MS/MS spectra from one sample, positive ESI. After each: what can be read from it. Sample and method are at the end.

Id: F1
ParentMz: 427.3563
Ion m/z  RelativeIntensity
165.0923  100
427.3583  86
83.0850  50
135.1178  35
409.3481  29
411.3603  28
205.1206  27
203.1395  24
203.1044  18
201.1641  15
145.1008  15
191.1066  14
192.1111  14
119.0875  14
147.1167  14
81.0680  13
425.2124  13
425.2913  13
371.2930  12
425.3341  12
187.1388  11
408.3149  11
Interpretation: Tentative composition C29H47O2+. Retention time: 7.4 min.

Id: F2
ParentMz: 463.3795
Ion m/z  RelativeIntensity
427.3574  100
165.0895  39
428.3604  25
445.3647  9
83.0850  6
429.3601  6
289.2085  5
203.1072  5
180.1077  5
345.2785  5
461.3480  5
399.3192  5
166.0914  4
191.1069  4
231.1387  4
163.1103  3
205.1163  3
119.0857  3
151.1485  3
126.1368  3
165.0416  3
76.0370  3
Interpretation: Tentative composition C29H51O4+. This scan alone may not settle the call. Retention time: 7.4 min.
Peaks: 83.0850 C6H11+; 191.1069 C12H15O2+; 345.2785 C23H37O2+ (loss of C6H14O2); 427.3574 C29H47O2+ (loss of 2 H2O); 445.3647 C29H49O3+ (loss of H2O)

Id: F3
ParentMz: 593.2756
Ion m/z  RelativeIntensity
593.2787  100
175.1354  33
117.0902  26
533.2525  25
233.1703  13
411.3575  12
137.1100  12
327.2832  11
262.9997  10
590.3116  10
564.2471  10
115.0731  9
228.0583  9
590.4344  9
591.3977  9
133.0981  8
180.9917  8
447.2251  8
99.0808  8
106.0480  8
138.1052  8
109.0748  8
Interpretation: Neutral losses: C2H4O2 to 533.2525. Low-mass fragments fit 99.0808 C6H11O+. No formula scored well. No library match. Retention time: 7.4 min.

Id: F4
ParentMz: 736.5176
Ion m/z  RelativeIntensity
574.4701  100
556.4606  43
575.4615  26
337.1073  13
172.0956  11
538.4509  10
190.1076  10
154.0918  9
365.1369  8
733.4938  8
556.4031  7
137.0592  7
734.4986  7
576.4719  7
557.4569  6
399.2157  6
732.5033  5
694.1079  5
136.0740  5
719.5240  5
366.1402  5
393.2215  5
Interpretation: The ion is C36H75NNaO12+. This ion alone may not settle the call. Retention time: 7.4 min.

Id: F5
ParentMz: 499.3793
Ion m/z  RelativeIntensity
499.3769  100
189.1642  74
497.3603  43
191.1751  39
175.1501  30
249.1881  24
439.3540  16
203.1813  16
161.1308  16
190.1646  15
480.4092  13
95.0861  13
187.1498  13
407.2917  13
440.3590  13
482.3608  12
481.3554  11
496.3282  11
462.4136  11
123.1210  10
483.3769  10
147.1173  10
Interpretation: Tentative composition C32H51O4+. Retention time: 7.4 min.

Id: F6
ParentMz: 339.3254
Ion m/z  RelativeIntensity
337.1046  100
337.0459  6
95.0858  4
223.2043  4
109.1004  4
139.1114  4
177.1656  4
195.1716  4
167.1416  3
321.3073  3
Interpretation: Tentative composition C22H43O2+. Some main peaks are unassigned, so the spectrum may be mixed. Retention time: 7.5 min.

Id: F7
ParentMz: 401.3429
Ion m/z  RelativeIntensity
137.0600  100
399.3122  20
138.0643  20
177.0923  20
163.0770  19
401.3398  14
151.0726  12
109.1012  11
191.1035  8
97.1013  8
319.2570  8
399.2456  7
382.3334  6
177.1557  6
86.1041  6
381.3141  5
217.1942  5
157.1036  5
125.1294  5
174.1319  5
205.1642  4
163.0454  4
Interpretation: Tentative composition C27H45O2+. This scan alone may not settle the call. Retention time: 7.5 min.
Peaks: 97.1013 C7H13+; 109.1012 C8H13+; 137.0600 C8H9O2+; 217.1942 C16H25+ (loss of C11H20O2); 401.3398 C27H45O2+ (precursor)

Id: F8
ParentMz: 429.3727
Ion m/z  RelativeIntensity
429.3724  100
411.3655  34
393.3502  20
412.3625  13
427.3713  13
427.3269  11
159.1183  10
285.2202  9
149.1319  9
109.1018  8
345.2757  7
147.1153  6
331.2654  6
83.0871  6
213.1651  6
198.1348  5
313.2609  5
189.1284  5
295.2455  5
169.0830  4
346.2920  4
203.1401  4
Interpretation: The ion is C29H49O2+. Retention time: 7.5 min.

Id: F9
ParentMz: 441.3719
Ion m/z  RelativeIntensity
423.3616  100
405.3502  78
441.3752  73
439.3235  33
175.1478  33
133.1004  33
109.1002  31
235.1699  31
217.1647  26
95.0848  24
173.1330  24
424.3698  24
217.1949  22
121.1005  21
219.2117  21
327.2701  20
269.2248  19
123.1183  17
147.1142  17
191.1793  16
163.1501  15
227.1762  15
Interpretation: Neutral losses: H2O to 423.3616, 2 H2O to 405.3502. Low-mass fragments fit 133.1004 C10H13+, 121.1005 C9H13+, 109.1002 C8H13+, 95.0848 C7H11+. No formula scored well. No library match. Retention time: 7.5 min.

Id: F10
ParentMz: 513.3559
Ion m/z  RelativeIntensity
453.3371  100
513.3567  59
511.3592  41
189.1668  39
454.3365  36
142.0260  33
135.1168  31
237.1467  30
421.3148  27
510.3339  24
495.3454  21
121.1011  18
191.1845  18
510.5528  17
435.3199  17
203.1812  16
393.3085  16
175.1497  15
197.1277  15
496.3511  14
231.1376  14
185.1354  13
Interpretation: Tentative composition C32H49O5+. Retention time: 7.5 min.

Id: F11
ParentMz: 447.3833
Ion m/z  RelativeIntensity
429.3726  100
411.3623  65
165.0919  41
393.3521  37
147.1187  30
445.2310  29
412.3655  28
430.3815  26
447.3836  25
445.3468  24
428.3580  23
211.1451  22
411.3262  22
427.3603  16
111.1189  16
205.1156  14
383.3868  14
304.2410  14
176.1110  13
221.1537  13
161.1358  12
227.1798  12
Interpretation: The ion is C29H51O3+. Retention time: 7.5 min.

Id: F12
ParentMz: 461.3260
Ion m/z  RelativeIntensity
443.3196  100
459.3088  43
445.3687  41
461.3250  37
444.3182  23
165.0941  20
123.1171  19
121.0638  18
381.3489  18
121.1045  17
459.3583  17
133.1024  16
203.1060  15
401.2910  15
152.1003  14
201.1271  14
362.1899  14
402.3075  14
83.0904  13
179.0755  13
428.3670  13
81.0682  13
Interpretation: Tentative composition C28H45O5+. Retention time: 7.5 min.

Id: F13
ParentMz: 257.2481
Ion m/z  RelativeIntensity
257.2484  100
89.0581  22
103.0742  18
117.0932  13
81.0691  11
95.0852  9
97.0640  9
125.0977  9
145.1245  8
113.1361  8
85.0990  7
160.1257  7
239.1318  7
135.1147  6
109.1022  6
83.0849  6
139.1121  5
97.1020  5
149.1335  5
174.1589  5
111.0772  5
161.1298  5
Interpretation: Low-mass fragments fit 83.0849 C6H11+. No formula scored well. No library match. Retention time: 7.5 min.

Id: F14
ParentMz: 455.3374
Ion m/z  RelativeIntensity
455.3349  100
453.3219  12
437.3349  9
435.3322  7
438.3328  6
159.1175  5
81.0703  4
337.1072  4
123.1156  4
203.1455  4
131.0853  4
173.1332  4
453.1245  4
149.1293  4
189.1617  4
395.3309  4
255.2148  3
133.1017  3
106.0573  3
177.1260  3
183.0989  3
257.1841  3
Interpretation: Low-mass fragments fit 131.0853 C10H11+, 81.0703 C6H9+. No formula scored well. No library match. Retention time: 7.6 min.

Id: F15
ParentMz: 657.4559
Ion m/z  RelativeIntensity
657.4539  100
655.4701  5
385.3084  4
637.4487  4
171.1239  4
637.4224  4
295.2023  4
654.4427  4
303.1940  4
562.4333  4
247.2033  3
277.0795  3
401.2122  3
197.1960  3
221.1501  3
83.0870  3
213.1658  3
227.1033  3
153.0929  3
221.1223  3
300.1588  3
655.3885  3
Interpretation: The ion is C34H66NaO10+. This ion alone may not settle the call. Retention time: 7.6 min.

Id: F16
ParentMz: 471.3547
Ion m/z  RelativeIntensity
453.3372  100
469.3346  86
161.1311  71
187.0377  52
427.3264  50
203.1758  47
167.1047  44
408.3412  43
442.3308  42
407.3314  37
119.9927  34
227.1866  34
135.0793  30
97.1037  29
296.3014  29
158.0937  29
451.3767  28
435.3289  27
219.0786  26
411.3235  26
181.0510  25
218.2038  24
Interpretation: Tentative composition C24H47N4O5+. This spectrum alone may not be enough to confirm it. Retention time: 7.6 min.

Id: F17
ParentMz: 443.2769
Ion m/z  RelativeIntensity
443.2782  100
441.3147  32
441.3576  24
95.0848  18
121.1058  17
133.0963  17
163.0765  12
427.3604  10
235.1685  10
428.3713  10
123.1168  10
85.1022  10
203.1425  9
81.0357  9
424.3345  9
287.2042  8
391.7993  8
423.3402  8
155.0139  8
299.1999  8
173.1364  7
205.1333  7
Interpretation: Tentative composition C25H40NaO5+. This spectrum alone may not be enough to confirm it. Retention time: 7.6 min.

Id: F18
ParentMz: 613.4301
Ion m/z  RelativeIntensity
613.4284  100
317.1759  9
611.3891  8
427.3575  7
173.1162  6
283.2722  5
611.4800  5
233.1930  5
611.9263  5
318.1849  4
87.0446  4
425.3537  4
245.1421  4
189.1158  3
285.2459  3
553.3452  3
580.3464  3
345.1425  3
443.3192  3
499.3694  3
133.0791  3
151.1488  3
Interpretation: Tentative composition C32H62NaO9+. This ion alone may not settle the call. Retention time: 7.6 min.

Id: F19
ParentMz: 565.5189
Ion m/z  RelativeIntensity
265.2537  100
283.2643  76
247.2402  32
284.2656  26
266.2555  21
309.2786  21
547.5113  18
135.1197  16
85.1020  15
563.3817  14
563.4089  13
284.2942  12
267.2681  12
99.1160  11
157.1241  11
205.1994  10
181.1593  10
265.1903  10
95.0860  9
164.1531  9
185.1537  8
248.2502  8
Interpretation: The ion is C36H69O4+. This scan alone may not settle the call. Retention time: 7.6 min.

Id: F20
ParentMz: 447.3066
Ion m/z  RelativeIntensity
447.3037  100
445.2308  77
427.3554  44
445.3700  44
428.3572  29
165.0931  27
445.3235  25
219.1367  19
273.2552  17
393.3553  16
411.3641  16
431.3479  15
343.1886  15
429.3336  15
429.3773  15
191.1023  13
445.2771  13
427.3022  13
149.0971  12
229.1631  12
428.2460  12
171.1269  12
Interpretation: No formula scored well. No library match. Retention time: 7.7 min.

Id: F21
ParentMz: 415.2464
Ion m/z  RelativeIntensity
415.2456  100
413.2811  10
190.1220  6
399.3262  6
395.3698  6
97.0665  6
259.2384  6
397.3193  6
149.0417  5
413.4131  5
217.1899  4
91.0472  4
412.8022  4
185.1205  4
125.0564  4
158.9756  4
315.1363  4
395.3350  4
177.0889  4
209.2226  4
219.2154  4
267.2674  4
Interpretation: No formula scored well. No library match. Retention time: 7.7 min.

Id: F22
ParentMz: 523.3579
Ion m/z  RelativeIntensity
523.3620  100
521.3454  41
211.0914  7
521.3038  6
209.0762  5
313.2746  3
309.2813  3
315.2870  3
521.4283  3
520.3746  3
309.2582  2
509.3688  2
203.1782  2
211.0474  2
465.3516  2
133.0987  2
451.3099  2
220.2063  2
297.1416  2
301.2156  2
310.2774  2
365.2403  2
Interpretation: Tentative composition C28H52NaO7+. This scan alone may not settle the call. Retention time: 7.7 min.

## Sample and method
Source: Homo sapiens
Mass spectrometer: maXis
Study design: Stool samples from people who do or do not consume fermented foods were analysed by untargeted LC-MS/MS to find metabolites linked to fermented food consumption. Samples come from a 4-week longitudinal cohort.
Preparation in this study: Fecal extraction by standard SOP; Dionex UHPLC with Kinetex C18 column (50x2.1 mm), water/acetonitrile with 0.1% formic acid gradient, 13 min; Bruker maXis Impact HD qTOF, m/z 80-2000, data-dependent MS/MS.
Material: feces
Data set: Danone fermentation study
